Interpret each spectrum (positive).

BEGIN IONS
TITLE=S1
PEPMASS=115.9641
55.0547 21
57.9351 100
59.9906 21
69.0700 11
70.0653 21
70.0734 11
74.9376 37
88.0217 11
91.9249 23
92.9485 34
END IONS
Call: Reads as nickel adduct ion (NiC2H4NO+). Confidence 0.51. Elutes at 12.4 min.

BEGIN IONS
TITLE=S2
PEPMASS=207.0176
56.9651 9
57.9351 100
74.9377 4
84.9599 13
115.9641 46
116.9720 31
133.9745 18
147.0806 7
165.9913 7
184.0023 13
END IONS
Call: Likely inorganic or metal-containing ion. Confidence 0.80. Elutes at 12.4 min.

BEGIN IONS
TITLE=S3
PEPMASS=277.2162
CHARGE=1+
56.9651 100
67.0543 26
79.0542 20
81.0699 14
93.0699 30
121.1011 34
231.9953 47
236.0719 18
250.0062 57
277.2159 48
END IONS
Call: Ion formula C18H29O2+; adduct and structure open. Much of the strong signal is not assigned to this ion. Elutes at 12.4 min.

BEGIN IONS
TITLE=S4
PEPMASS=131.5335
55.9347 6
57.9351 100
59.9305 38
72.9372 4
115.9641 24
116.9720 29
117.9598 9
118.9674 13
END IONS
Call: Likely inorganic or metal-containing ion. Confidence 0.80. Elutes at 12.4 min.

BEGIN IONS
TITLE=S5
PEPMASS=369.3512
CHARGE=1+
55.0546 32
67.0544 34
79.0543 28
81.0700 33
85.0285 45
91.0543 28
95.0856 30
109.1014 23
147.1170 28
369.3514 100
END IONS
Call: Ion formula C27H45+; adduct and structure open. Class: Steroids and steroid derivatives. Confidence 1.00. Elutes at 12.4 min.
Peaks: 55.0546 C4H7+ | 67.0544 C5H7+ | 79.0543 C6H7+ | 81.0700 C6H9+ | 91.0543 C7H7+ | 95.0856 C7H11+ | 109.1014 C8H13+ | 147.1170 C11H15+ | 369.3514 C27H45+ precursor
Ranked candidates: Cholesterol, CC(C)CCCC(C)C1CCC2C3CC=C4CC(O)CCC4(C)C3CCC12C as [M+H-H2O]+: 0.04 | 5-beta-cholestan-3-beta,6-beta-diol, CC(C)CCCC(C)C1CCC2C3CC(O)C4CC(O)CCC4(C)C3CCC12C as [M+H-2H2O]+: 0.04 | 5alpha-Hydroxycholesterol, CC(C)CCCC(C)C1CCC2C3CCC4(O)CC(O)CCC4(C)C3CCC12C as [M+H-2H2O]+: 0.04 | something else: 0.88

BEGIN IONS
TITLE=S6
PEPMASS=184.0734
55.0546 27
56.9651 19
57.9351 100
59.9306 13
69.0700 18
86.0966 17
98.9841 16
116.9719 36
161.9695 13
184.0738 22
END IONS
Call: Ion formula C5H15NO4P+; adduct and structure open. A better scan would help confirm this. Elutes at 12.4 min.

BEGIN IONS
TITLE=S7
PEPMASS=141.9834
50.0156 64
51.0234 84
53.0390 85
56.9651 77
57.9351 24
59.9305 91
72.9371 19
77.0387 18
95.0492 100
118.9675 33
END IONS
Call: No annotation. Elutes at 12.4 min.

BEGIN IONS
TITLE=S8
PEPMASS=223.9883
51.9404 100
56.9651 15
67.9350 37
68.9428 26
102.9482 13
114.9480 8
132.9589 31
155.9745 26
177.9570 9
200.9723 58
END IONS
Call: Likely inorganic or metal-containing ion. Confidence 0.80. Elutes at 12.4 min.

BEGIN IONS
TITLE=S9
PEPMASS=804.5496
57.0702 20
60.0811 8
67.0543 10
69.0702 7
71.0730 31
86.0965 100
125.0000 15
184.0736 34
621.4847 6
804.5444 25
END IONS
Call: By mass alone: 86.0965 C5H12N+, 69.0702 C5H9+, 67.0543 C5H7+, 60.0811 C3H10N+, 57.0702 C4H9+. Elutes at 12.4 min.

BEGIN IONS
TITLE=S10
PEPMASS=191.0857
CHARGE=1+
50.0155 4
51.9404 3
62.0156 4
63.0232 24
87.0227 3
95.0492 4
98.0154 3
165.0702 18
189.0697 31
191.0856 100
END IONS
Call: Best ion formula, uncertain: C15H11+. Confidence 0.80. Elutes at 12.4 min.
Peaks: 50.0155 C4H2+• | 63.0232 C5H3+ (loss of C10H8) | 165.0702 C13H9+ (loss of C2H2) | 191.0856 C15H11+ precursor

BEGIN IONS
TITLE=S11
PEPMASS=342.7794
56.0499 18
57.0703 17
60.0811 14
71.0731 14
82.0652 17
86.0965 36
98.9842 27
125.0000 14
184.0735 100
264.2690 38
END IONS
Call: By mass alone: 86.0965 C5H12N+, 82.0652 C5H8N+, 60.0811 C3H10N+, 57.0703 C4H9+, 56.0499 C3H6N+. Elutes at 12.5 min.

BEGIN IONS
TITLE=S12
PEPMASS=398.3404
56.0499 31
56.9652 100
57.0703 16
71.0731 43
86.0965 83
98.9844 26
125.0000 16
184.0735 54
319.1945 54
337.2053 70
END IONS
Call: By mass alone: 86.0965 C5H12N+, 57.0703 C4H9+, 56.0499 C3H6N+. Elutes at 12.5 min.

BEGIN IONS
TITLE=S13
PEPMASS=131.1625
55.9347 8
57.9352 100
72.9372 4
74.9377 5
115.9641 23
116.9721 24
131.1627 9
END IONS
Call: Likely inorganic or metal-containing ion. Confidence 0.80. Elutes at 12.5 min.

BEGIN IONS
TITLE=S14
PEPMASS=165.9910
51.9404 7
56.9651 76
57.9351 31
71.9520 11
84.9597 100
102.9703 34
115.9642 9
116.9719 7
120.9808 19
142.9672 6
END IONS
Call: Likely inorganic or metal-containing ion. Confidence 0.80. Elutes at 12.5 min.

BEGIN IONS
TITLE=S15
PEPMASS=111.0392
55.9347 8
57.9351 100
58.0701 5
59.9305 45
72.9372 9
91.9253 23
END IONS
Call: Likely inorganic or metal-containing ion. Confidence 0.80. Elutes at 12.5 min.

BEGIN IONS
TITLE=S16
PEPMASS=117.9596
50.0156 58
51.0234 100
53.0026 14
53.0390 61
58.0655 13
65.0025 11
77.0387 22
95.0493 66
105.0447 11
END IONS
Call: Unassigned. Elutes at 12.5 min.

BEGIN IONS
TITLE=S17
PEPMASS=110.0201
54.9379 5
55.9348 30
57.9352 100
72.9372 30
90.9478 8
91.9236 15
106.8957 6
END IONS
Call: Likely inorganic or metal-containing ion. Confidence 0.80. Elutes at 12.5 min.

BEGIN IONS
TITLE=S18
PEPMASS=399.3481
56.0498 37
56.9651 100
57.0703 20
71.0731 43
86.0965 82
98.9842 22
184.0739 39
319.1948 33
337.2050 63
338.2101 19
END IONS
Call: By mass alone: 86.0965 C5H12N+, 57.0703 C4H9+, 56.0498 C3H6N+. Elutes at 12.5 min.

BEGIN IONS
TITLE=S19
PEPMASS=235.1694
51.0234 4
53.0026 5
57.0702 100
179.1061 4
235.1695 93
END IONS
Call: Likely 3,5-Ditert-butyl-4-hydroxybenzaldehyde, CC(C)(C)c1cc(C=O)cc(C(C)(C)C)c1O (C15H22O2, [M+H]+). Confidence 0.83. Elutes at 12.5 min.
Peaks: 51.0234 C4H3+ (loss of C11H20O2) | 53.0026 C3HO+ (loss of C12H22O) | 57.0702 C4H9+ from *C(C)(C)C | 179.1061 C11H15O2+ from *c1cc(C=O)cc(C(C)(C)C)c1O | 235.1695 C15H23O2+ precursor
Ranked candidates for C15H22O2 [M+H]+: 3,5-Ditert-butyl-4-hydroxybenzaldehyde, CC(C)(C)c1cc(C=O)cc(C(C)(C)C)c1O: 0.83 | 3,5-Di-tert-butylsalicylaldehyde, CC(C)(C)c1cc(C=O)c(O)c(C(C)(C)C)c1: 0.06 | something else: 0.11

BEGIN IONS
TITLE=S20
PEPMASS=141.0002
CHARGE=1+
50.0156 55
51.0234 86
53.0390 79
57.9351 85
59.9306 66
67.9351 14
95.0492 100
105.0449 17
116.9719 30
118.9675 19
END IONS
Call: Ion formula C6H5O2S+; adduct and structure open. Much of the strong signal is not assigned to this ion. Elutes at 12.6 min.

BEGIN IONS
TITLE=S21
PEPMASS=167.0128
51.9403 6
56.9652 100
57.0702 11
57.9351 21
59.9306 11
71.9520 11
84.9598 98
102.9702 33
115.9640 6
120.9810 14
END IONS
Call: Likely inorganic or metal-containing ion. Confidence 0.80. Elutes at 12.6 min.

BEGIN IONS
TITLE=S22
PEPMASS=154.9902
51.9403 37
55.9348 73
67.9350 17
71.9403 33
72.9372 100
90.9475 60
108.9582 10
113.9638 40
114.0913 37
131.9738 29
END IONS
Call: Likely inorganic or metal-containing ion. Confidence 0.80. Elutes at 12.6 min.

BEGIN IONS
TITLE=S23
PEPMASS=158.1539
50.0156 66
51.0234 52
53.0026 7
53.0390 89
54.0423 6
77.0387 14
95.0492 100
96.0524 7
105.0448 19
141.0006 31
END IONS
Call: Best ion formula, uncertain: C9H20NO+. The call may need more than this one scan. Elutes at 12.6 min.

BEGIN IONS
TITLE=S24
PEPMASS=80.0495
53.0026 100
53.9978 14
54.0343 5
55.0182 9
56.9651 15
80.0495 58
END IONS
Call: Best ion formula, uncertain: C5H6N+. The call may need more than this one scan. Much of the strong signal is not assigned to this ion. Elutes at 12.6 min.

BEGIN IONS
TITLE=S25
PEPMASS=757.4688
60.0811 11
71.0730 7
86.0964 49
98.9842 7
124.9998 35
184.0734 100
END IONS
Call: By mass alone: 86.0964 C5H12N+, 60.0811 C3H10N+. Elutes at 12.6 min.

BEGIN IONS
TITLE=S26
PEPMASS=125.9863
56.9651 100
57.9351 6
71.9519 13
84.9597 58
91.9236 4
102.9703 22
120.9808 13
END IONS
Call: Likely inorganic or metal-containing ion. Confidence 0.80. Elutes at 12.6 min.

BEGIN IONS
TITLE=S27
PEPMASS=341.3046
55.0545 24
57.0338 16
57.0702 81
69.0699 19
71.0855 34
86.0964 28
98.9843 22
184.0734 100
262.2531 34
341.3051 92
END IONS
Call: By mass alone: 86.0964 C5H12N+, 71.0855 C5H11+, 69.0699 C5H9+, 57.0702 C4H9+, 57.0338 C3H5O+, 55.0545 C4H7+. Elutes at 12.6 min.

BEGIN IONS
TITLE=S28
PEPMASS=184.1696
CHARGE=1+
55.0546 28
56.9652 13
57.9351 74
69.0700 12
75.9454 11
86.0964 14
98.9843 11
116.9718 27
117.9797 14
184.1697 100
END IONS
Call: Best ion formula, uncertain: C11H22NO+. Elutes at 12.6 min.

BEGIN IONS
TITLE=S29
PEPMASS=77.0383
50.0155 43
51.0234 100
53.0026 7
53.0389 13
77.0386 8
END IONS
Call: Best ion formula, uncertain: C6H5+. Confidence 0.67. Elutes at 12.6 min.
Peaks: 50.0155 C4H2+• | 51.0234 C4H3+ (loss of C2H2) | 77.0386 C6H5+ precursor
Ranked candidates for C6H6O [M+H-H2O]+: Phenol, Oc1ccccc1: 0.39 | something else: 0.61

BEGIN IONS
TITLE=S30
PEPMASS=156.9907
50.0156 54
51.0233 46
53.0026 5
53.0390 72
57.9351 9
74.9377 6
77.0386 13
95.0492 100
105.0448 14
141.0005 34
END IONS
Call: No confident match or formula. Elutes at 12.6 min.

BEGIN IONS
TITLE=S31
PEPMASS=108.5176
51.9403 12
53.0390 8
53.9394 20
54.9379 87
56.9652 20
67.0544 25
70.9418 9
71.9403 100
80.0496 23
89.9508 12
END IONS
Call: Likely inorganic or metal-containing ion. Confidence 0.80. Elutes at 12.6 min.

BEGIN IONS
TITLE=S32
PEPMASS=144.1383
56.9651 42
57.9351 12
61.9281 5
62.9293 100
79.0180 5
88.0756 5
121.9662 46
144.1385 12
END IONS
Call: Ion formula C8H18NO+; adduct and structure open. A better scan would help confirm this. Much of the strong signal is not assigned to this ion. Elutes at 12.7 min.

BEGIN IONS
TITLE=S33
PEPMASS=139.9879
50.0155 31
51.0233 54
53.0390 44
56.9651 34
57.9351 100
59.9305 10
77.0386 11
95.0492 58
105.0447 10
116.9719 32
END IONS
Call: No annotation. Elutes at 12.7 min.

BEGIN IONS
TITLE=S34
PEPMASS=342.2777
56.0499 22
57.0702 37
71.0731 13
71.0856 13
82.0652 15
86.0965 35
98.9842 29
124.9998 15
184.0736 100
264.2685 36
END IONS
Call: By mass alone: 86.0965 C5H12N+, 82.0652 C5H8N+, 71.0856 C5H11+, 57.0702 C4H9+, 56.0499 C3H6N+. Elutes at 12.7 min.

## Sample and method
Organism: Homo sapiens
Acquired on: Q Exactive
This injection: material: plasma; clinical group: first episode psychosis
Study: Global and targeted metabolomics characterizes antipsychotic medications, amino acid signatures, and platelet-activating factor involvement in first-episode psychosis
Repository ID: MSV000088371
